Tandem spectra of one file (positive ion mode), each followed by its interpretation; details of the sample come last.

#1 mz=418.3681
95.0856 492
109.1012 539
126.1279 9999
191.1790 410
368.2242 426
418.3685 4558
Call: Small ions: 126.1279 C8H16N+, 109.1012 C8H13+. RT = 605 s

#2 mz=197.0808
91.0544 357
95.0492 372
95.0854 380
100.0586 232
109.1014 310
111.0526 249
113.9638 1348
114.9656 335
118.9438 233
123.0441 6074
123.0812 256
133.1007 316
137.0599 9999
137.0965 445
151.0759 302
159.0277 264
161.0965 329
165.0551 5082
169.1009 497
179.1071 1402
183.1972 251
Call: Small ions: 123.0441 C7H7O2+. RT = 650 s

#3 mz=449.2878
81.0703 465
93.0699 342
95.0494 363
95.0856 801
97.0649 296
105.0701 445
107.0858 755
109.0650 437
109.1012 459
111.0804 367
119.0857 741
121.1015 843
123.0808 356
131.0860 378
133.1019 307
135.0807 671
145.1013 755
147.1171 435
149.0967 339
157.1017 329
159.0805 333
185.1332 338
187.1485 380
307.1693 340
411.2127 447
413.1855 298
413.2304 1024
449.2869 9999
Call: Small ions: 149.0967 C10H13O+, 147.1171 C11H15+, 135.0807 C9H11O+, 131.0860 C10H11+, 123.0808 C8H11O+, 121.1015 C9H13+, 119.0857 C9H11+, 111.0804 C7H11O+, 109.1012 C8H13+, 109.0650 C7H9O+, 107.0858 C8H11+, 105.0701 C8H9+, 97.0649 C6H9O+, 95.0856 C7H11+, 95.0494 C6H7O+, 93.0699 C7H9+, 81.0703 C6H9+. RT = 625 s

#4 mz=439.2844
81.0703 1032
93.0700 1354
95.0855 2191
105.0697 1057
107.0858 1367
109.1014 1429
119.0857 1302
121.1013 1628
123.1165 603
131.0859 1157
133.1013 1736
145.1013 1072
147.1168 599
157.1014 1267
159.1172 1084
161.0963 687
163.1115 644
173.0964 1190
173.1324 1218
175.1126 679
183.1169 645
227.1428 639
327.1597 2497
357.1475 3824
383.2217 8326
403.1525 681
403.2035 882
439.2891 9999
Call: Small ions: 173.1324 C13H17+, 159.1172 C12H15+, 147.1168 C11H15+, 131.0859 C10H11+, 123.1165 C9H15+, 121.1013 C9H13+, 119.0857 C9H11+, 109.1014 C8H13+, 107.0858 C8H11+, 105.0697 C8H9+, 95.0855 C7H11+, 93.0700 C7H9+, 81.0703 C6H9+. RT = 629 s

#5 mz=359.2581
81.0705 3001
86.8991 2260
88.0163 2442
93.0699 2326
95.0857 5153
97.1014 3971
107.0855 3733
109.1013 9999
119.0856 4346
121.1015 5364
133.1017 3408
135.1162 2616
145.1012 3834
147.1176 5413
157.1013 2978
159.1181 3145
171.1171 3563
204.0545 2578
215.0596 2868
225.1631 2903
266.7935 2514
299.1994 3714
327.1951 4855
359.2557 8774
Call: Small ions: 147.1176 C11H15+, 121.1015 C9H13+, 119.0856 C9H11+, 109.1013 C8H13+, 107.0855 C8H11+, 97.1014 C7H13+, 95.0857 C7H11+, 93.0699 C7H9+, 81.0705 C6H9+. RT = 653 s

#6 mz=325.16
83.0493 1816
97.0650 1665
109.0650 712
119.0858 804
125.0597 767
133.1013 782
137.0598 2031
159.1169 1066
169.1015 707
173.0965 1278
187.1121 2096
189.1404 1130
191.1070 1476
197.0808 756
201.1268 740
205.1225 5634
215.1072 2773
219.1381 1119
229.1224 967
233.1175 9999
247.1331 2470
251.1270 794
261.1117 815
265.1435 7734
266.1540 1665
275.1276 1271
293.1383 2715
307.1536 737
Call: Reads as calcium adduct ion (CaC12H31NO4S+). RT = 473 s

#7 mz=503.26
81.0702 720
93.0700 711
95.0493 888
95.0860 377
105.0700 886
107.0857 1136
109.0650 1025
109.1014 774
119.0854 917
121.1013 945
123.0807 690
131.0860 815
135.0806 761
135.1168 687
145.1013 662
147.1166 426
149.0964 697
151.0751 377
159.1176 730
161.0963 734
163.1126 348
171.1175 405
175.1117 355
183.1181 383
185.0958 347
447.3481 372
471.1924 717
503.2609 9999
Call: Small ions: 163.1126 C11H15O+, 159.1176 C12H15+, 149.0964 C10H13O+, 147.1166 C11H15+, 135.1168 C10H15+, 135.0806 C9H11O+, 131.0860 C10H11+, 123.0807 C8H11O+, 121.1013 C9H13+, 119.0854 C9H11+, 109.1014 C8H13+, 109.0650 C7H9O+, 107.0857 C8H11+, 105.0700 C8H9+, 95.0860 C7H11+, 95.0493 C6H7O+, 93.0700 C7H9+, 81.0702 C6H9+. RT = 580 s

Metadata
Source given for the study: environmental samples
MS platform: Q Exactive
Study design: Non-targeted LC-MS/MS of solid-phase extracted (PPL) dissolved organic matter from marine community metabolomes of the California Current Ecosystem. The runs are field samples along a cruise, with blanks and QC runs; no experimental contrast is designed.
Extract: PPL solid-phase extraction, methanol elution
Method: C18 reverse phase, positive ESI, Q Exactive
Material: seawater dissolved organic matter
Latitude and longitude as deposited: 34.85 N, 121.49 W
Title: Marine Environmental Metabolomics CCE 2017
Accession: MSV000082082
